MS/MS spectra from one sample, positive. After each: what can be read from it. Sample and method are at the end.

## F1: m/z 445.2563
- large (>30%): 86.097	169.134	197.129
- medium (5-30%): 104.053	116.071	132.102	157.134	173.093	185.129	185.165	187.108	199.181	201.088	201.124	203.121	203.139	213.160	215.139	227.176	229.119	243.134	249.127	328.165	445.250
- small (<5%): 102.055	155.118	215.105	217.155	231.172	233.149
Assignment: Low-mass fragments fit 173.093 C7H13N2O3+, 169.134 C9H17N2O+, 157.134 C8H17N2O+, 132.102 C6H14NO2+, 116.071 C5H10NO2+, 86.097 C5H12N+. Formula candidates: C22H33N6O4+ 0.22. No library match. RT 2.2 min.

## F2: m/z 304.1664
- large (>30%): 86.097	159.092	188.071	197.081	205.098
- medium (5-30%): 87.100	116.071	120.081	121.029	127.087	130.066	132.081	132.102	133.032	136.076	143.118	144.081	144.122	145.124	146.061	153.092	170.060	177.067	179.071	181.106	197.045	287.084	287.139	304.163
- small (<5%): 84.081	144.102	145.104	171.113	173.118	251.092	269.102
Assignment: Tentatively Val-trp, CC(C)C(N)C(=O)NC(Cc1c[nH]c2ccccc12)C(=O)O or a related isomer (C16H21N3O3, [M+H]+). Likely class: Carboxylic acids and derivatives. RT 2.2 min.
Candidates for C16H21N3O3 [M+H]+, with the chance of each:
  Val-trp, CC(C)C(N)C(=O)NC(Cc1c[nH]c2ccccc12)C(=O)O (0.57)
  2-(2-aminopentanoylamino)-3-(1H-indol-3-yl)propanoic acid, CCCC(N)C(=O)NC(Cc1c[nH]c2ccccc12)C(=O)O (0.05)
  NCCCCC(=O)NC(Cc1c[nH]c2ccccc12)C(=O)O (in silico) (0.03)
  not listed (0.35)
Assigned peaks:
  304.163 C16H22N3O3+ (precursor)
  287.139 C16H19N2O3+ loss of NH3
  205.098 C11H13N2O2+ loss of C5H9NO
  188.071 C11H10NO2+ loss of C5H12N2O
  179.071 C10H11O3+ loss of C6H11N3
  173.118 C9H17O3+ loss of C7H5N3
  171.113 C8H15N2O2+ loss of C8H7NO
  170.060 C11H8NO+ loss of C5H14N2O2
  159.092 C10H11N2+ loss of C6H11NO3
  153.092 C9H13O2+ loss of C7H9N3O
  146.061 C9H8NO+ loss of C7H14N2O2
  144.102 C7H14NO2+ loss of C9H8N2O
  144.081 C10H10N+ loss of C6H12N2O3
  143.118 C7H15N2O+ loss of C9H7NO2
  136.076 C8H10NO+ loss of C8H12N2O2
  132.102 C6H14NO2+ loss of C10H8N2O
  132.081 C9H10N+ loss of C7H12N2O3
  130.066 C9H8N+ loss of C7H14N2O3
  127.087 C6H11N2O+ loss of C10H11NO2
  121.029 C7H5O2+ loss of C9H17N3O
  120.081 C8H10N+ loss of C8H12N2O3
  116.071 C5H10NO2+ loss of C11H12N2O
  86.097 C5H12N+
  84.081 C5H10N+

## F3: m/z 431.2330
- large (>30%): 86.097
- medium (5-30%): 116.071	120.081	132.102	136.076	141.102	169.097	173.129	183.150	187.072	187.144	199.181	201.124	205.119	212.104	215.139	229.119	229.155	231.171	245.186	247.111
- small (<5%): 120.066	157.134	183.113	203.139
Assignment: Low-mass fragments fit 173.129 C8H17N2O2+, 169.097 C8H13N2O2+, 136.076 C8H10NO+, 132.102 C6H14NO2+, 120.081 C8H10N+, 116.071 C5H10NO2+, 86.097 C5H12N+. Formula candidates: C19H35N4O5S+ 0.25. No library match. RT 2.2 min.

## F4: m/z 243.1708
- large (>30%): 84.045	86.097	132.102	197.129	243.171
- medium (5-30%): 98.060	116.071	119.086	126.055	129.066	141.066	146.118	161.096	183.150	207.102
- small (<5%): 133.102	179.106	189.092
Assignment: Ion formula probably C12H23N2O3+. RT 2.2 min.
Assigned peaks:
  243.171 C12H23N2O3+ (precursor)
  197.129 C10H17N2O2+ loss of C2H6O
  183.150 C10H19N2O+ loss of C2H4O2
  161.096 C11H13O+ loss of CH10N2O2
  146.118 C7H16NO2+ loss of C5H7NO
  141.066 C6H9N2O2+ loss of C6H14O
  133.102 C10H13+ loss of C2H10N2O3
  132.102 C6H14NO2+ loss of C6H9NO
  129.066 C5H9N2O2+ loss of C7H14O
  126.055 C6H8NO2+ loss of C6H15NO
  119.086 C9H11+ loss of C3H12N2O3
  116.071 C5H10NO2+ loss of C7H13NO
  98.060 C5H8NO+ loss of C7H15NO2
  86.097 C5H12N+ loss of C7H11NO3
  84.045 C4H6NO+ loss of C8H17NO2

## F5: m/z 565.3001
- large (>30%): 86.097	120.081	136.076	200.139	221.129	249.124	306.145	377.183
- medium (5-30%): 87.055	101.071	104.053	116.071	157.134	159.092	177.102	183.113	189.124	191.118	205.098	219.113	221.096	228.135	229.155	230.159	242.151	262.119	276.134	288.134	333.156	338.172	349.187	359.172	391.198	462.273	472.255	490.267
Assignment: Ion C26H41N6O8+, likely [M+H]+ of C26H40N6O8; structure open. RT 2.2 min.
Assigned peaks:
  490.267 C24H36N5O6+ loss of C2H5NO2
  472.255 C24H34N5O5+ loss of C2H7NO3
  391.198 C19H27N4O5+ loss of C7H14N2O3
  377.183 C18H25N4O5+ loss of C8H16N2O3
  338.172 C16H24N3O5+
  306.145 C15H20N3O4+
  288.134 C15H18N3O3+
  276.134 C14H18N3O3+
  262.119 C13H16N3O3+
  249.124 C13H17N2O3+
  242.151 C11H20N3O3+
  229.155 C11H21N2O3+
  228.135 C10H18N3O3+
  221.129 C12H17N2O2+
  221.096 C16H13O+
  219.113 C12H15N2O2+
  205.098 C11H13N2O2+
  200.139 C9H18N3O2+
  191.118 C11H15N2O+
  189.124 C8H17N2O3+
  183.113 C9H15N2O2+
  177.102 C10H13N2O+
  159.092 C10H11N2+
  157.134 C8H17N2O+
  136.076 C8H10NO+
  120.081 C8H10N+
  116.071 C5H10NO2+
  101.071 C4H9N2O+
  87.055 C3H7N2O+
  86.097 C5H12N+

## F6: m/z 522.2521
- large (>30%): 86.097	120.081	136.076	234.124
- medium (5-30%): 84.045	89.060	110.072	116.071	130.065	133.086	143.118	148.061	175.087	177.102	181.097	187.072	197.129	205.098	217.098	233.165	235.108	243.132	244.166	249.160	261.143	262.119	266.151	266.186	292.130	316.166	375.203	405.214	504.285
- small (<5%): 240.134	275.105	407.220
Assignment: Low-mass fragments fit 143.118 C7H15N2O+, 136.076 C8H10NO+, 130.065 C9H8N+, 120.081 C8H10N+, 116.071 C5H10NO2+, 110.072 C5H8N3+, 89.060 C4H9O2+, 86.097 C5H12N+, 84.045 C4H6NO+. No confident formula. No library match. RT 2.2 min.

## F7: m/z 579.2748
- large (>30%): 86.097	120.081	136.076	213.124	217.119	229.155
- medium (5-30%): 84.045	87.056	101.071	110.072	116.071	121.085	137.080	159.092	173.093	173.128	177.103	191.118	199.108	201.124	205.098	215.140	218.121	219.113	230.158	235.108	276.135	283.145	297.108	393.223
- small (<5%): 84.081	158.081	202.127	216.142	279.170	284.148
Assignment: Low-mass fragments fit 173.093 C7H13N2O3+, 159.092 C10H11N2+, 136.076 C8H10NO+, 120.081 C8H10N+, 116.071 C5H10NO2+, 110.072 C5H8N3+, 101.071 C4H9N2O+, 87.056 C3H7N2O+, 86.097 C5H12N+, 84.045 C4H6NO+. No confident formula. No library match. RT 2.2 min.

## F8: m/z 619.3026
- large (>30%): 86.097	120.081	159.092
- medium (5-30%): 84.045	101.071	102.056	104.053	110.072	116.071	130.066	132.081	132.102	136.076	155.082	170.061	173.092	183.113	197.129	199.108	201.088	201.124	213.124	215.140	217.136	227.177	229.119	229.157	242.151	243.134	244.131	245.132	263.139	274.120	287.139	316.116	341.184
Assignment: Low-mass fragments fit 173.092 C7H13N2O3+, 159.092 C10H11N2+, 155.082 C7H11N2O2+, 132.102 C6H14NO2+, 132.081 C9H10N+, 130.066 C9H8N+, 120.081 C8H10N+, 116.071 C5H10NO2+, 102.056 C4H8NO2+, 101.071 C4H9N2O+, 86.097 C5H12N+, 84.045 C4H6NO+. No confident formula. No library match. RT 2.2 min.

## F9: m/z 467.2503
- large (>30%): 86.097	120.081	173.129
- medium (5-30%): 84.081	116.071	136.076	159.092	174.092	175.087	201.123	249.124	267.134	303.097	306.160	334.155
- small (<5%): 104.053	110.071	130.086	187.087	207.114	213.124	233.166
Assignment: Ion C22H35N4O7+, likely [M+H]+ of C22H34N4O7; structure open. Likely class: Polypeptides. RT 2.2 min.
Assigned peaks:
  334.155 C20H20N3O2+ loss of C2H15NO5
  306.160 C19H20N3O+ loss of C3H15NO6
  267.134 C13H19N2O4+
  249.124 C13H17N2O3+
  233.166 C14H21N2O+
  213.124 C10H17N2O3+
  207.114 C11H15N2O2+
  201.123 C9H17N2O3+
  187.087 C11H11N2O+
  175.087 C10H11N2O+
  174.092 C11H12NO+
  173.129 C8H17N2O2+
  159.092 C10H11N2+
  136.076 C8H10NO+
  130.086 C6H12NO2+
  120.081 C8H10N+
  116.071 C5H10NO2+
  110.071 C5H8N3+
  86.097 C5H12N+
  84.081 C5H10N+

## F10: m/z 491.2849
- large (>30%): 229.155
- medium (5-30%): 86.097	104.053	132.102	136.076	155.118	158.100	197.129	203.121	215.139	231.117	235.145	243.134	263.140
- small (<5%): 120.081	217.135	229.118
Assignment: Low-mass fragments fit 155.118 C8H15N2O+, 136.076 C8H10NO+, 132.102 C6H14NO2+, 86.097 C5H12N+. No confident formula. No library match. RT 2.2 min.

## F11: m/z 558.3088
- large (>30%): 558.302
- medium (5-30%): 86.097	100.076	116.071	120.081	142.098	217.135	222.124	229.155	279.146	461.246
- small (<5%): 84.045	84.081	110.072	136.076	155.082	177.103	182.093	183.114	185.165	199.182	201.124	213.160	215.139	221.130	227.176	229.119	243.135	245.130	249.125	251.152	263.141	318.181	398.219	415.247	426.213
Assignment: Low-mass fragments fit 155.082 C7H11N2O2+, 142.098 C6H12N3O+, 136.076 C8H10NO+, 120.081 C8H10N+, 116.071 C5H10NO2+, 100.076 C5H10NO+, 86.097 C5H12N+, 84.081 C5H10N+, 84.045 C4H6NO+. No confident formula. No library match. RT 2.2 min.

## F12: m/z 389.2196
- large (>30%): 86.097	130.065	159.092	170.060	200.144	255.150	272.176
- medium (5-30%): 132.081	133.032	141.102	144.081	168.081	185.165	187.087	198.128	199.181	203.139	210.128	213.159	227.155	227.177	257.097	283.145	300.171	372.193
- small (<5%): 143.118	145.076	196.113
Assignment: Tentatively CC(C)CC(NC(=O)C(N)Cc1c[nH]c2ccccc12)C(=O)NC(C)C(=O)O or a related isomer (C20H28N4O4, [M+H]+). RT 2.2 min.
Candidates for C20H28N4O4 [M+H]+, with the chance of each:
  CC(C)CC(NC(=O)C(N)Cc1c[nH]c2ccccc12)C(=O)NC(C)C(=O)O (0.32)
  CCC(C)C(NC(=O)C(N)Cc1c[nH]c2ccccc12)C(=O)NC(C)C(=O)O (0.05)
  not listed (0.63)
Assigned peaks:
  372.193 C20H26N3O4+ loss of NH3
  300.171 C17H22N3O2+ loss of C3H7NO2
  283.145 C17H19N2O2+ loss of C3H10N2O2
  272.176 C16H22N3O+ loss of C4H7NO3
  255.150 C16H19N2O+ loss of C4H10N2O3
  227.177 C12H23N2O2+ loss of C8H6N2O2
  227.155 C15H19N2+ loss of C5H10N2O4
  210.128 C15H16N+ loss of C5H13N3O4
  203.139 C9H19N2O3+ loss of C11H10N2O
  200.144 C14H18N+ loss of C6H11N3O4
  199.181 C11H23N2O+ loss of C9H6N2O3
  198.128 C14H16N+ loss of C6H13N3O4
  196.113 C14H14N+ loss of C6H15N3O4
  187.087 C11H11N2O+
  185.165 C10H21N2O+
  170.060 C11H8NO+
  168.081 C12H10N+
  159.092 C10H11N2+
  145.076 C9H9N2+
  144.081 C10H10N+
  143.118 C7H15N2O+
  141.102 C7H13N2O+
  132.081 C9H10N+
  130.065 C9H8N+
  86.097 C5H12N+

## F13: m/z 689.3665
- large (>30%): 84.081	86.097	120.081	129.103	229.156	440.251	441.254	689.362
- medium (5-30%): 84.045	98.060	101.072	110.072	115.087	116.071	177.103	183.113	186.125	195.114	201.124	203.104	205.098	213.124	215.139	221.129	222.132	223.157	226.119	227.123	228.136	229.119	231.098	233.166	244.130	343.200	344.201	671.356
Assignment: Low-mass fragments fit 129.103 C6H13N2O+, 120.081 C8H10N+, 116.071 C5H10NO2+, 115.087 C5H11N2O+, 101.072 C4H9N2O+, 98.060 C5H8NO+, 86.097 C5H12N+, 84.081 C5H10N+, 84.045 C4H6NO+. Formula candidates: C37H49N6O7+ 0.11. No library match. RT 2.3 min.

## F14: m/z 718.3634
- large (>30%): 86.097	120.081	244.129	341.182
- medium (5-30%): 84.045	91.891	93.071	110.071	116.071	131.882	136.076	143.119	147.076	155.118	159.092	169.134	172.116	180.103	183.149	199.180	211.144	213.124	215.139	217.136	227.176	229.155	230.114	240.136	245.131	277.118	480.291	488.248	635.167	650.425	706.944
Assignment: Ion C34H52N7O8S+, likely [M+H]+ of C34H51N7O8S; structure open. This scan alone may not settle the call. RT 2.3 min.
Candidates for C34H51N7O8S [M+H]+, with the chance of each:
  CSCCC(NC(=O)C(N)C(C)C)C(=O)NC(Cc1ccccc1)C(=O)N1CCCC1C(=O)N1CCCC1C(=O)NC(CCC(N)=O)C(=O)O (0.41)
  not listed (0.59)
Assigned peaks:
  341.182 C15H25N4O5+
  277.118 C14H17N2O4+
  244.129 C10H18N3O4+
  229.155 C11H21N2O3+
  227.176 C12H23N2O2+
  215.139 C10H19N2O3+
  213.124 C10H17N2O3+
  211.144 C11H19N2O2+
  199.180 C11H23N2O+
  183.149 C10H19N2O+
  172.116 C9H18NS+
  169.134 C9H17N2O+
  159.092 C10H11N2+
  155.118 C8H15N2O+
  147.076 C5H11N2O3+
  143.119 C7H15N2O+
  136.076 C8H10NO+
  120.081 C8H10N+
  116.071 C5H10NO2+
  110.071 C5H8N3+
  93.071 C7H9+
  86.097 C5H12N+
  84.045 C4H6NO+

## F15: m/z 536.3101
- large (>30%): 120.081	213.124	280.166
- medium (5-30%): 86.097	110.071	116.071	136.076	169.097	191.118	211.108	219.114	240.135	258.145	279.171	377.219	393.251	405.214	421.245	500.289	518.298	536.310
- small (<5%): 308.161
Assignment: Neutral losses: H2O to 518.298. Low-mass fragments fit 169.097 C8H13N2O2+, 136.076 C8H10NO+, 120.081 C8H10N+, 116.071 C5H10NO2+, 110.071 C5H8N3+, 86.097 C5H12N+. Formula candidates: C26H42N5O7+ 0.11. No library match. RT 2.3 min.

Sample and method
Organism or sample type: Mus musculus
Instrument: Q Exactive
Material: feces
Dataset: IHCair BSH mouse fecal QE
